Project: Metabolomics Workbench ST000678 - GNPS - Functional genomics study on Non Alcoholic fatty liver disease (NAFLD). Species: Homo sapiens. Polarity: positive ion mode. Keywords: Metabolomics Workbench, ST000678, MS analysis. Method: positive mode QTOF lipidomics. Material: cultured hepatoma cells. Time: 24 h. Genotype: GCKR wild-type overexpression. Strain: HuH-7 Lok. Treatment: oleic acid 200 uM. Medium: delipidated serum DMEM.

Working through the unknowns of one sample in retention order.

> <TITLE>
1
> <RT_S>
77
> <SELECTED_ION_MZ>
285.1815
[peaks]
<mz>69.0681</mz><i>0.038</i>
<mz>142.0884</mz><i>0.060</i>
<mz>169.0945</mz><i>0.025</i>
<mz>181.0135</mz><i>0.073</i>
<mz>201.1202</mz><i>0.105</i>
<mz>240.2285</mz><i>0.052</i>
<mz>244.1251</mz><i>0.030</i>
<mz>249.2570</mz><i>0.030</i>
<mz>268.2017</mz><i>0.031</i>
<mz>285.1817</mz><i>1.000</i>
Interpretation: Unknown.

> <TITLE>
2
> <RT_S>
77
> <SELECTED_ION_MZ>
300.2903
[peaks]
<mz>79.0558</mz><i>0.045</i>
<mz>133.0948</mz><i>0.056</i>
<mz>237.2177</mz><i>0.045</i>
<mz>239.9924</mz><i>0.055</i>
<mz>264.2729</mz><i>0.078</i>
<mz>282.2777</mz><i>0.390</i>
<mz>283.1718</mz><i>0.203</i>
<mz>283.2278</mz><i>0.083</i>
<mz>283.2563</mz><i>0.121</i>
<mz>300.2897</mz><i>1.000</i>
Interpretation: Likely formula C18H37NO2 ([M+H]+, ion C18H38NO2+).

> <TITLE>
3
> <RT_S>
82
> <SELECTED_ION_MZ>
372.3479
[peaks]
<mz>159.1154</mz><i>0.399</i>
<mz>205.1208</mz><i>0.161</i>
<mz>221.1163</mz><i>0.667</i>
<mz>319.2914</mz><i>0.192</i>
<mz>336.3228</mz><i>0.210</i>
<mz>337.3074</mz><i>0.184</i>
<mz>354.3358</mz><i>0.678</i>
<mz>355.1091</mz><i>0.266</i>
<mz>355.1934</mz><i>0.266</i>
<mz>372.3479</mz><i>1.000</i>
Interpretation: Ion formula probably C22H46NO3+. A better scan would help confirm this.

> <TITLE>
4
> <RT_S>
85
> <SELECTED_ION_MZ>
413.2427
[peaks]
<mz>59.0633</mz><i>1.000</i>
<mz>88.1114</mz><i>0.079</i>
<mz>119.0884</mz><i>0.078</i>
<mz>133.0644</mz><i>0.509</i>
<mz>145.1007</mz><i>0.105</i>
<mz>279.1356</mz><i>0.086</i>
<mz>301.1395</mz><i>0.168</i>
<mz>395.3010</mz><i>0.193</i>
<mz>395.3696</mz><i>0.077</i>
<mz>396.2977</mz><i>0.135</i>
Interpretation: Small ions: 145.1007 C11H13+, 88.1114 C5H14N+.

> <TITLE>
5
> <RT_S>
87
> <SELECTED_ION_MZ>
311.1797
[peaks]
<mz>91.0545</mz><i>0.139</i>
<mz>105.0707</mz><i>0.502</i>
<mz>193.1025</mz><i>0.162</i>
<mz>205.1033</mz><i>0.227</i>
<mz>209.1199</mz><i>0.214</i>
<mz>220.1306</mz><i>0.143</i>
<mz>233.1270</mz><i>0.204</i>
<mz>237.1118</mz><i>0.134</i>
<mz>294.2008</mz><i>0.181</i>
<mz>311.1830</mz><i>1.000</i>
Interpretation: Small ions: 105.0707 C8H9+, 91.0545 C7H7+.

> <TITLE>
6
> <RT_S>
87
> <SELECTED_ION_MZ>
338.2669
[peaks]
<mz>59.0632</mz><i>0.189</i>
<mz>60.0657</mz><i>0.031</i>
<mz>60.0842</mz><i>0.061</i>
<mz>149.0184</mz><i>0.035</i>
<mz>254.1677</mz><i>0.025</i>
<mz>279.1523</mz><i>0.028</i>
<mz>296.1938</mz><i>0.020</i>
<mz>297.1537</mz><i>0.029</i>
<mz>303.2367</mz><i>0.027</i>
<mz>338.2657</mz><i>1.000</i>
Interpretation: The ion is C18H37NNaO3+. Another ion of the same compound would help confirm this.

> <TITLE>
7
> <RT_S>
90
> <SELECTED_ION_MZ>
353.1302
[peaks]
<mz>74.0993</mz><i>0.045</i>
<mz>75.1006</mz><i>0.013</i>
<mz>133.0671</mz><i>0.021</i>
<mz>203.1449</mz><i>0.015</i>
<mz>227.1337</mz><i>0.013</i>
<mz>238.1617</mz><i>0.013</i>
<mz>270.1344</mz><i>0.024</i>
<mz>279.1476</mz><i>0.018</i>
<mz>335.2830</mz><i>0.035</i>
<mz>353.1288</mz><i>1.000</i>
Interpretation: Ion formula probably C23H22KO+. Another ion of the same compound would help confirm this.

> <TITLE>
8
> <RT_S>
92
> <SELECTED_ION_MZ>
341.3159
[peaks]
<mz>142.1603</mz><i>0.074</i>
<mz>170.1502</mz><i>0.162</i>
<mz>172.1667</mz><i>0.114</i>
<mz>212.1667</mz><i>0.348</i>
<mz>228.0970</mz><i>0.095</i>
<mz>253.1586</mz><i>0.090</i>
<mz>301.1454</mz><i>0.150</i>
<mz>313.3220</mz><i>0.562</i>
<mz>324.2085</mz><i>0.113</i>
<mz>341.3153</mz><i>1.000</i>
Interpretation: The ion is C20H41N2O2+. A better scan would help confirm this.

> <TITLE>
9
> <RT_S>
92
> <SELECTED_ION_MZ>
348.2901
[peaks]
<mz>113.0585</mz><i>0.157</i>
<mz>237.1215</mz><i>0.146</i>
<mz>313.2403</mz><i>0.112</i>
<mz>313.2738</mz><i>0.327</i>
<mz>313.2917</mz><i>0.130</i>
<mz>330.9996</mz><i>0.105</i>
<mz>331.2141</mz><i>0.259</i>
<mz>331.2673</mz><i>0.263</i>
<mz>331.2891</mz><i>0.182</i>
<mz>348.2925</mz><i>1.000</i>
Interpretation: Ion formula probably C22H38NO2+.

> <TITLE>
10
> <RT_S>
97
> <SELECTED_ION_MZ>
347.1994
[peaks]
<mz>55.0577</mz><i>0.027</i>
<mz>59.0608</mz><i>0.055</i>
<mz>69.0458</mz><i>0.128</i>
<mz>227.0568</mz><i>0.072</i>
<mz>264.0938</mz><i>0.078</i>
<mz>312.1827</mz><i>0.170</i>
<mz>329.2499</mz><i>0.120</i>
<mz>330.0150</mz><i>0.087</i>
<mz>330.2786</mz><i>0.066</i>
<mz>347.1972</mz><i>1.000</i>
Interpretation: Small ions: 69.0458 C3H5N2+, 59.0608 C2H7N2+.

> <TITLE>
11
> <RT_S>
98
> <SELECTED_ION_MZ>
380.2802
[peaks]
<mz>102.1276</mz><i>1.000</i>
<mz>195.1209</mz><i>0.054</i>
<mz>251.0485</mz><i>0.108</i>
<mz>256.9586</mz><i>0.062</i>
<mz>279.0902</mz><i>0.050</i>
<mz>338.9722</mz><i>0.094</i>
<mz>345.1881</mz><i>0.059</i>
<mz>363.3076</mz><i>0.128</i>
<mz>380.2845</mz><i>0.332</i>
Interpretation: Ranked ion formulas (unconfirmed): C22H38NO4+ (26% of fragment height). Small ions: 102.1276 C6H16N+.

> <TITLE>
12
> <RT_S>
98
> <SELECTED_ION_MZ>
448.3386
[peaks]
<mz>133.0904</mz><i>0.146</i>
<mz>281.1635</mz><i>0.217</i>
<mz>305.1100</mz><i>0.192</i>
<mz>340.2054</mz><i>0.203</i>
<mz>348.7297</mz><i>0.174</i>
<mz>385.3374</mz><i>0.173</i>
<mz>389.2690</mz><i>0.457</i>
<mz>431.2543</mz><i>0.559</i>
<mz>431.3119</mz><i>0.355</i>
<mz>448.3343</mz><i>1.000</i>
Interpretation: Neutral losses: NH3 to 431.3119.

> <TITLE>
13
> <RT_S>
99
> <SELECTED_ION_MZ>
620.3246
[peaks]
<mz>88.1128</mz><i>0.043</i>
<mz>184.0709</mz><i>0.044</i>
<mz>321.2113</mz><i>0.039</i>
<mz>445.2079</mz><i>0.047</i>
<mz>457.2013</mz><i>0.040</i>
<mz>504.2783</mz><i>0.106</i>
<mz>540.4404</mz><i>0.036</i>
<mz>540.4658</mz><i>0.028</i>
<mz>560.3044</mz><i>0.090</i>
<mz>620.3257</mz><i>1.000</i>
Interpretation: Neutral losses: C2H4O2 to 560.3044. Small ions: 88.1128 C5H14N+.

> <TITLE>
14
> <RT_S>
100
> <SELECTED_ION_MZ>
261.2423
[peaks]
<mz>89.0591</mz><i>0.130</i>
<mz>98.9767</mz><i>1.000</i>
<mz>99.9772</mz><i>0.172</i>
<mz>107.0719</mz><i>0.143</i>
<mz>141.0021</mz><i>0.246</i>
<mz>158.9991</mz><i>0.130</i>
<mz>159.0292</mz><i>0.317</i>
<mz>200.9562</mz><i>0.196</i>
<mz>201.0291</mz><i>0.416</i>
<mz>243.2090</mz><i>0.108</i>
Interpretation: Ion formula probably C15H33O3+. This spectrum alone may not be enough to confirm it.

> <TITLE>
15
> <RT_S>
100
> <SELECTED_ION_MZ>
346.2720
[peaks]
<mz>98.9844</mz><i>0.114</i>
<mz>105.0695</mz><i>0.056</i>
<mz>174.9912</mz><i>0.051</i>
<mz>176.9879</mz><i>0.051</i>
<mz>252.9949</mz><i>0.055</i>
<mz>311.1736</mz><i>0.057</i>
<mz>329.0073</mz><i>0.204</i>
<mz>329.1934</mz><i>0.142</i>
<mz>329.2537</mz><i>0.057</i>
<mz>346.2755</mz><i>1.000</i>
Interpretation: Ion formula probably C22H36NO2+. A better scan would help confirm this.

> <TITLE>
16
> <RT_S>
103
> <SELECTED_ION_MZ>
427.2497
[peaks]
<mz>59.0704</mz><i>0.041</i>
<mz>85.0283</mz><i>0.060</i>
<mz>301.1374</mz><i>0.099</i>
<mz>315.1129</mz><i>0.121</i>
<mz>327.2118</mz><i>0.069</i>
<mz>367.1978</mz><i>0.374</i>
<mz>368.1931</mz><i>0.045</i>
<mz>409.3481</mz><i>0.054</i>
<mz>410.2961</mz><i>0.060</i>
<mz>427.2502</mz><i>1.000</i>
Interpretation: Small ions: 85.0283 C4H5O2+.

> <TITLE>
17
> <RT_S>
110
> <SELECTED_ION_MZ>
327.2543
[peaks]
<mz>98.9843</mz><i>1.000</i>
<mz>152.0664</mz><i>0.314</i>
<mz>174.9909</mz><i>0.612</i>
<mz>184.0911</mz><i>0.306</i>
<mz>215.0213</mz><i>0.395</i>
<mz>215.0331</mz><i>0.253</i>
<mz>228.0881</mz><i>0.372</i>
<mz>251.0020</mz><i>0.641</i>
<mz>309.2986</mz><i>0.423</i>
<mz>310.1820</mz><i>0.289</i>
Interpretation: No annotation.

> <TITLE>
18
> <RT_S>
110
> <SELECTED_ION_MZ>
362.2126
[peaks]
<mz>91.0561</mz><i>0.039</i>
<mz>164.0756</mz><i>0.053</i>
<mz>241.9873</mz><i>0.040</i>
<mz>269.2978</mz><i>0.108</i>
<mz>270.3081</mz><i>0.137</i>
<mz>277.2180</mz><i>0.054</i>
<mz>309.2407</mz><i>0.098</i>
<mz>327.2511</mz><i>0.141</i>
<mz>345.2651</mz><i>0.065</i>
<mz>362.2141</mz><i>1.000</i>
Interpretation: The ion is C19H33NNaO2S+. Another ion of the same compound would help confirm this.

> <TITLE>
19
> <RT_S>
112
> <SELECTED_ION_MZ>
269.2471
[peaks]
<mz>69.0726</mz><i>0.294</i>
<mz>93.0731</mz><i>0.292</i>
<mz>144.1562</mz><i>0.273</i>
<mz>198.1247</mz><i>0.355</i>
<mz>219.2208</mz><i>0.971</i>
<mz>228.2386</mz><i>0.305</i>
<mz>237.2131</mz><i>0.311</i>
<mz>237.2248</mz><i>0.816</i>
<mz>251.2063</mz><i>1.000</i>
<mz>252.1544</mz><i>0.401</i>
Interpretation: Unassigned.

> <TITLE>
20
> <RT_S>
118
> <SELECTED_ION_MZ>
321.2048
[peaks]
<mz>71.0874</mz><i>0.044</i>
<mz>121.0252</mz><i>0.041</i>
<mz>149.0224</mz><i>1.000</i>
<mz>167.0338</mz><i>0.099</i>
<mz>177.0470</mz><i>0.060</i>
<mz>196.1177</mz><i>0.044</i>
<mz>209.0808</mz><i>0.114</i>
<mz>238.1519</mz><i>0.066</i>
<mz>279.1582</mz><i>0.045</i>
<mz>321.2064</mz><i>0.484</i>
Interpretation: Ranked ion formulas (unconfirmed): C19H29O4+ (46% of fragment height).

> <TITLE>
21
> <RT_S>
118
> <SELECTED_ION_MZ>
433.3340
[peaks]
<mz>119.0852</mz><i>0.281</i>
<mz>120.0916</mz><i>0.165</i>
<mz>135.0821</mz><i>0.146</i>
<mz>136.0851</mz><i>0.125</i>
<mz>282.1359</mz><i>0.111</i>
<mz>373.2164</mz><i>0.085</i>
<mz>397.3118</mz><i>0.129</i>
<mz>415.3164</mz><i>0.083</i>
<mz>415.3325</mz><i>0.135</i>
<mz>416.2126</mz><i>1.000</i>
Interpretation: Ion formula probably C27H45O4+. This spectrum alone may not be enough to confirm it.

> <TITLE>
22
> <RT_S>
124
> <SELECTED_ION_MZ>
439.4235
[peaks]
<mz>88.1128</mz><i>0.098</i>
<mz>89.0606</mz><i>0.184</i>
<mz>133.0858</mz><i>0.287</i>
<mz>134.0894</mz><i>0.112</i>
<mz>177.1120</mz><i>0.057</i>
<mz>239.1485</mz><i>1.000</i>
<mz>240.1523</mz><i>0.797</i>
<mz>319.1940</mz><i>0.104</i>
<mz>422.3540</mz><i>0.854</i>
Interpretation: Small ions: 89.0606 C4H9O2+, 88.1128 C5H14N+.

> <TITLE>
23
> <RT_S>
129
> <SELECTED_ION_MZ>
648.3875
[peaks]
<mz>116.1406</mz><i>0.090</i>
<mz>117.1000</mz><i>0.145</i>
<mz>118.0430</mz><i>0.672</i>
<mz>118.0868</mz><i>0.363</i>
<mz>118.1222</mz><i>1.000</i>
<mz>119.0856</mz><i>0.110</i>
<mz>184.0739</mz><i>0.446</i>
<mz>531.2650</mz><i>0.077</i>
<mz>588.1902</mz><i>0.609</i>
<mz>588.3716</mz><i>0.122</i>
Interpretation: Small ions: 119.0856 C9H11+, 118.1222 C6H16NO+, 118.0868 C5H12NO2+.

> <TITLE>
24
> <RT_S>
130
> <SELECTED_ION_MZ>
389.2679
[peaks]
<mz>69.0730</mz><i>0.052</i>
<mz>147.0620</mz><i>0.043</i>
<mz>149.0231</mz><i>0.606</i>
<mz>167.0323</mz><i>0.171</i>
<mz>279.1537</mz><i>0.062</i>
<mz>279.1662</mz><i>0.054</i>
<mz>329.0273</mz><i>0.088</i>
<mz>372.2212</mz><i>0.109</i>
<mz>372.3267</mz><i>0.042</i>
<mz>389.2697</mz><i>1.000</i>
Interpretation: Likely formula C24H36O4 ([M+H]+, ion C24H37O4+). Class: Benzene and substituted derivatives. A better scan would help confirm this.
Chance of each structure for C24H36O4 [M+H]+: 4-O-(2-cyclohexylethyl) 1-O-octyl benzene-1,4-dicarboxylate, CCCCCCCCOC(=O)c1ccc(C(=O)OCCC2CCCCC2)cc1 (9%); 2-hexadec-15-enoxycarbonylbenzoic acid, C=CCCCCCCCCCCCCCCOC(=O)c1ccccc1C(=O)O (8%); 2-O-(2-ethylcyclohexyl) 1-O-octyl benzene-1,2-dicarboxylate, CCCCCCCCOC(=O)c1ccccc1C(=O)OC1CCCCC1CC (7%); 2-O-(2-cyclohexylethyl) 1-O-octyl benzene-1,2-dicarboxylate, CCCCCCCCOC(=O)c1ccccc1C(=O)OCCC1CCCCC1 (3%); something else (73%)
Peaks: 149.0231 = C8H5O3+; 389.2697 = C24H37O4+ (precursor)

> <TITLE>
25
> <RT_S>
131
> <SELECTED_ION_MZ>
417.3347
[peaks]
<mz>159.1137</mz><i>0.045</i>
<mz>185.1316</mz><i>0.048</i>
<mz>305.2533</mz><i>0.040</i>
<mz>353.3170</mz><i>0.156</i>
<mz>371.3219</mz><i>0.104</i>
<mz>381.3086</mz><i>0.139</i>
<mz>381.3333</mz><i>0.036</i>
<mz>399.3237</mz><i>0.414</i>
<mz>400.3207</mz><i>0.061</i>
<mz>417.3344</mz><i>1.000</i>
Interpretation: Likely formula C27H44O3 ([M+H]+, ion C27H45O3+).

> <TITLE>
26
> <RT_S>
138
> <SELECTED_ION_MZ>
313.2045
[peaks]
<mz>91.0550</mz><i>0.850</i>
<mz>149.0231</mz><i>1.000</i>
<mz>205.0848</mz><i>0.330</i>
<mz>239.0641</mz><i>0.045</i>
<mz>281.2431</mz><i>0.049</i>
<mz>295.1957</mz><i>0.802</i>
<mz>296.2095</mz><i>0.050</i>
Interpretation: Neutral losses: H2O to 295.1957. Small ions: 91.0550 C7H7+.

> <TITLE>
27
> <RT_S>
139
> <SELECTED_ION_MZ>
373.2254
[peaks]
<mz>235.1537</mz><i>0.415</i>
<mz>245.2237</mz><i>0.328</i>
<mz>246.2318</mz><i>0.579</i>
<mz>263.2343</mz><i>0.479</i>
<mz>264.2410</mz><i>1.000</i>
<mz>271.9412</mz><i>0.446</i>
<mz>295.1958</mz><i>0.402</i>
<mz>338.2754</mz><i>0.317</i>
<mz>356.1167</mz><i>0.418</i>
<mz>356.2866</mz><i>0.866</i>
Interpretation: No confident match or formula.

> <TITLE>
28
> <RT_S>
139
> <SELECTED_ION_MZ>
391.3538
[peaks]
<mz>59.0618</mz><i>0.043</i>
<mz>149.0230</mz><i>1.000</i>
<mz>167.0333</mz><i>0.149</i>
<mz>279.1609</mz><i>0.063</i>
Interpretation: Ion formula probably C21H47N2O4+. Another ion of the same compound would help confirm this.

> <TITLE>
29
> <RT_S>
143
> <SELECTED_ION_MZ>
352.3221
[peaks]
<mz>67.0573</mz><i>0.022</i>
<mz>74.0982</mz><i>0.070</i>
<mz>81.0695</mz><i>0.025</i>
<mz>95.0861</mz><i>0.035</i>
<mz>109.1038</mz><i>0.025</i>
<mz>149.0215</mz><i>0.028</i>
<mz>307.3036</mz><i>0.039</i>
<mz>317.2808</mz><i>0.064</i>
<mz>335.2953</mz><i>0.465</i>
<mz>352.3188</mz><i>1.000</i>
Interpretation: The ion is C22H42NO2+. A better scan would help confirm this.
Peaks: 81.0695 = C6H9+; 95.0861 = C7H11+; 335.2953 = C22H39O2+; 352.3188 = C22H42NO2+ (precursor)

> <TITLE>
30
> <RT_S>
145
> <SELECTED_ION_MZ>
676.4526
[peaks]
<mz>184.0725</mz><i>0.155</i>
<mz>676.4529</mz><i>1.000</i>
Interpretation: Probably PS O-29:2, C35H66NO9P, as [M+H]+.
Peaks: 184.0725 = C5H15NO4P+; 676.4529 = C35H67NO9P+ (precursor)

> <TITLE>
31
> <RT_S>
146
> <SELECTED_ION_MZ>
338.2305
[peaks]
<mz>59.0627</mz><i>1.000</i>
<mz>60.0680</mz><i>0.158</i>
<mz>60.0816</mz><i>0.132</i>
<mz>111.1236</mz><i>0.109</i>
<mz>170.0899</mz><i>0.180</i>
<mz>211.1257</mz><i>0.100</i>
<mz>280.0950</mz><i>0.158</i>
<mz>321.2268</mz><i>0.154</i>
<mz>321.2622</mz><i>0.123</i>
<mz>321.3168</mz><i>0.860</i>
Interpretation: Small ions: 60.0816 C3H10N+.

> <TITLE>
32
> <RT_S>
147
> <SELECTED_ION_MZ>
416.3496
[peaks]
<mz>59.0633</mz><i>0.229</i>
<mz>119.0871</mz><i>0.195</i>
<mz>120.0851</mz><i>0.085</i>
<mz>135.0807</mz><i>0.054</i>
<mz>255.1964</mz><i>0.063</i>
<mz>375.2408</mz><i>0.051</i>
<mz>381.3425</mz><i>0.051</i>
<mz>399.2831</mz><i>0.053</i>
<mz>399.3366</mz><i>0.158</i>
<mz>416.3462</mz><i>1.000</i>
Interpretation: Unassigned.

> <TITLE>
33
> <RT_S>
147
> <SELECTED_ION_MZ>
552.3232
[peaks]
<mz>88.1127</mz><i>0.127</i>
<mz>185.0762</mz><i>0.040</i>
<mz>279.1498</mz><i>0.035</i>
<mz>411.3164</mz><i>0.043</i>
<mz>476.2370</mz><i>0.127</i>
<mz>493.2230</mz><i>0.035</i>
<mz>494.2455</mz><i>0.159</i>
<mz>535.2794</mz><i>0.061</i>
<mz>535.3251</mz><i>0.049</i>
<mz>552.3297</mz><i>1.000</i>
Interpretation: Small ions: 88.1127 C5H14N+.

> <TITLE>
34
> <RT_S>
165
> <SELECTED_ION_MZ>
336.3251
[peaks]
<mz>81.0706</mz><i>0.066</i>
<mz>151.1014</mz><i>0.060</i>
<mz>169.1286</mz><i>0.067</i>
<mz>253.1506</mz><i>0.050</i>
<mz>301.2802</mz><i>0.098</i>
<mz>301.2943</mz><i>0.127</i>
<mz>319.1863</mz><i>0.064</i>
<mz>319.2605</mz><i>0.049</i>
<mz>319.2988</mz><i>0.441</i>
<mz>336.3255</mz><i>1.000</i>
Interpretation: Ion formula probably C22H42NO+.
